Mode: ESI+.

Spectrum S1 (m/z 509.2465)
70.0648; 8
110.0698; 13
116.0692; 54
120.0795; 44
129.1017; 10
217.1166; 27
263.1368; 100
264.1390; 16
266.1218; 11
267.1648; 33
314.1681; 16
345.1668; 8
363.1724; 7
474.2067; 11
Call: Precursor loses H2O + NH3 to 474.2067. Small ions: 70.0648 C4H8N+. No formula scored well. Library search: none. Retention 156 s.

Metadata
Species: Mus musculus
Acquired on: impact
Study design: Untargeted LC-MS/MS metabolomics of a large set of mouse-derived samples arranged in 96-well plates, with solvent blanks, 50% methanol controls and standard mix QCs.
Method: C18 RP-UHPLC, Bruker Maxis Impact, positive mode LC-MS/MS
Keywords: GNPS, Metabolomics, mus musculus
